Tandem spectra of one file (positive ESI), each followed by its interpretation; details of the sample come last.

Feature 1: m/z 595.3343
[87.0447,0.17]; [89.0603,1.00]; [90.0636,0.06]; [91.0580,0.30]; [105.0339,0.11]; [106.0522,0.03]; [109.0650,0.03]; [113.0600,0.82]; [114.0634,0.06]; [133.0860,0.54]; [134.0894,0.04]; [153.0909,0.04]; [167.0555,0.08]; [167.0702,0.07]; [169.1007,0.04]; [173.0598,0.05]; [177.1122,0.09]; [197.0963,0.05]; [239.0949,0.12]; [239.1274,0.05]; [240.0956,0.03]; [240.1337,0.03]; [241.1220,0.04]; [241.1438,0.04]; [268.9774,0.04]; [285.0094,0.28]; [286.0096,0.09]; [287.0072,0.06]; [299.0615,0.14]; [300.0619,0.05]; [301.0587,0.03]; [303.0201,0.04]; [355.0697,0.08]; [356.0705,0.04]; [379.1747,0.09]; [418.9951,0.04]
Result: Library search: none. No confident formula. Small ions: 89.0603 C4H9O2+, 87.0447 C4H7O2+. Elutes at 692 s.

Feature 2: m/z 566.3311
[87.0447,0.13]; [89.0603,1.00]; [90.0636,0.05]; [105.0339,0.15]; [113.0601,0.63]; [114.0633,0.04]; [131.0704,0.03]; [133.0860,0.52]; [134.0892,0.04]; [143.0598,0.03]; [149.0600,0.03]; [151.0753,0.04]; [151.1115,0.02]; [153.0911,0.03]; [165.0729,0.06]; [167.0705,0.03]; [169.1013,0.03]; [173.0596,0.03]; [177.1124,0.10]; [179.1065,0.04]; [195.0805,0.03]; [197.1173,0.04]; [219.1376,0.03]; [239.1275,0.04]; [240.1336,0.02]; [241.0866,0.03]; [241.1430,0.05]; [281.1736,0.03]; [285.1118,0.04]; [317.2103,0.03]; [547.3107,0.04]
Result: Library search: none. Tentative formulas, best first: C30H48NO9+, score 0.33. Small ions: 89.0603 C4H9O2+, 87.0447 C4H7O2+. Elutes at 692 s.

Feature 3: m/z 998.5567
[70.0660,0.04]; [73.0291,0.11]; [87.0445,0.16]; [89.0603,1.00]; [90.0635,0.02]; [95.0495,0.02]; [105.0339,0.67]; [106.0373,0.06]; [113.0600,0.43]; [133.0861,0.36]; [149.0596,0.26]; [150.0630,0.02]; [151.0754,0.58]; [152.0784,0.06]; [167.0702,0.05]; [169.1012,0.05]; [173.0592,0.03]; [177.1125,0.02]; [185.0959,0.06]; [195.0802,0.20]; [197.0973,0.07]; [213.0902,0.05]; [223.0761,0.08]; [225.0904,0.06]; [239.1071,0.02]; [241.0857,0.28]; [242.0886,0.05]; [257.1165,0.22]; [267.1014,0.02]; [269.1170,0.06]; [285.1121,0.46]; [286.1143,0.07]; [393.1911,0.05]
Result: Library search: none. No confident formula. Small ions: 89.0603 C4H9O2+, 87.0445 C4H7O2+, 73.0291 C3H5O2+. Elutes at 692 s.

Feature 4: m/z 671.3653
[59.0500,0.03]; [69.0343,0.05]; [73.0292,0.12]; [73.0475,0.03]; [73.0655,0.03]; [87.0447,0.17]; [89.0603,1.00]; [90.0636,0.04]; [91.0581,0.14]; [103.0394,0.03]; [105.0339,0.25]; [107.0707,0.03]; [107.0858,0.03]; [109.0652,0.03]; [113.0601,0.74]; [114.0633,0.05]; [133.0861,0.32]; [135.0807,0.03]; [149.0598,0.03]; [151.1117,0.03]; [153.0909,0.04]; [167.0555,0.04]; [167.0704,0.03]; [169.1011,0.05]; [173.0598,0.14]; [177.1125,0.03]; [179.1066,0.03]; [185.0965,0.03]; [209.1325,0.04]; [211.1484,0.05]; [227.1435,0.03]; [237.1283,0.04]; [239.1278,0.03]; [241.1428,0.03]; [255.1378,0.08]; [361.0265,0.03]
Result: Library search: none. Tentative formulas, best first: C34H55O13+, score 0.23. Small ions: 89.0603 C4H9O2+, 87.0447 C4H7O2+, 73.0292 C3H5O2+. Elutes at 693 s.

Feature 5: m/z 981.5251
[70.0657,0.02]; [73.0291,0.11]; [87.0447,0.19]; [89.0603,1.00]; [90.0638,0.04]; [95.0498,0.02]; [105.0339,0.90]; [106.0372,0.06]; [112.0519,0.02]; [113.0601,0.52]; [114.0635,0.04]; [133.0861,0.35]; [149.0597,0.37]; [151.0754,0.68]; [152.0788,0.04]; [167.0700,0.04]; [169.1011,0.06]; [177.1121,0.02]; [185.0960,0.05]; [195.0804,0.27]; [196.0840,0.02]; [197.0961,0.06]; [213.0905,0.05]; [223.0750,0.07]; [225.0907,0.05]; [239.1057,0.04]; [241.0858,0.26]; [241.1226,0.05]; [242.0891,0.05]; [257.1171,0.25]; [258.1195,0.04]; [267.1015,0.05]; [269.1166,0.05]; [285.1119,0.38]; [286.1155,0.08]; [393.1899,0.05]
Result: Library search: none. No confident formula. Small ions: 89.0603 C4H9O2+, 87.0447 C4H7O2+, 73.0291 C3H5O2+. Elutes at 693 s.

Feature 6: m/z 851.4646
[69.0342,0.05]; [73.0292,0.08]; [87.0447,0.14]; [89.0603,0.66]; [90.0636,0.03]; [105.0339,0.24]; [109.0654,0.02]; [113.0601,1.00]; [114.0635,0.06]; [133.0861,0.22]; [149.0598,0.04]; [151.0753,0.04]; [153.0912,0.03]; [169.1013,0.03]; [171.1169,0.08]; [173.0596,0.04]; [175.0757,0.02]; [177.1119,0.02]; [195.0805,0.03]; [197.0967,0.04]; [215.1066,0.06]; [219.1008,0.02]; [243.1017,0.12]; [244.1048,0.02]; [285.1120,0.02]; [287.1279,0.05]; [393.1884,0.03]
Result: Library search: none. No confident formula. Small ions: 89.0603 C4H9O2+, 87.0447 C4H7O2+, 73.0292 C3H5O2+. Elutes at 694 s.

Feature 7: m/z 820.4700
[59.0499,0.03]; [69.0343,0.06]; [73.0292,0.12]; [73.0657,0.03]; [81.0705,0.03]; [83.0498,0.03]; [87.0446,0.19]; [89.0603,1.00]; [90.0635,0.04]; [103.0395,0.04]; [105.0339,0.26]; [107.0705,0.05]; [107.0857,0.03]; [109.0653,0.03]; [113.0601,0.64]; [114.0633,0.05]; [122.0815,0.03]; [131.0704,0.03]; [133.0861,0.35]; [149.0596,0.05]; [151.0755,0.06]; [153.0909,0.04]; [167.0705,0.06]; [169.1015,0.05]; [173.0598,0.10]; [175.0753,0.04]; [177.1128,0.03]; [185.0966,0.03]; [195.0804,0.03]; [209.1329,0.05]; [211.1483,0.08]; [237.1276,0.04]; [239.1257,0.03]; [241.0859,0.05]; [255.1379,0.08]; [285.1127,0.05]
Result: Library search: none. No confident formula. Small ions: 89.0603 C4H9O2+, 87.0446 C4H7O2+, 73.0292 C3H5O2+. Elutes at 694 s.

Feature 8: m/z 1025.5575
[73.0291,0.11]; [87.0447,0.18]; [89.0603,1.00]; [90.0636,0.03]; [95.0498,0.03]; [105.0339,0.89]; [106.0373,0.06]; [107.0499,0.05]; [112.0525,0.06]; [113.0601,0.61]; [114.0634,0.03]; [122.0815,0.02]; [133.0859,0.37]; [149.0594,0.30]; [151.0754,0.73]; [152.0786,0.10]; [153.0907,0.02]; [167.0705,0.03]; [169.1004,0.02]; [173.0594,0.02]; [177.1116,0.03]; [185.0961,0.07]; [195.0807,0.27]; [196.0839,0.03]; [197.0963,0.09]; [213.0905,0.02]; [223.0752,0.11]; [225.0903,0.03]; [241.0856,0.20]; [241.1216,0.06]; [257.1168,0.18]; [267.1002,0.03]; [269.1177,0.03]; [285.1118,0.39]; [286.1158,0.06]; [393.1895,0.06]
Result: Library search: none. No confident formula. Small ions: 89.0603 C4H9O2+, 87.0447 C4H7O2+, 73.0291 C3H5O2+. Elutes at 694 s.

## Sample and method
Source: Theonella swinhoei
Acquired on: Q Exactive
Sample: strain: yellow chemotype
Study: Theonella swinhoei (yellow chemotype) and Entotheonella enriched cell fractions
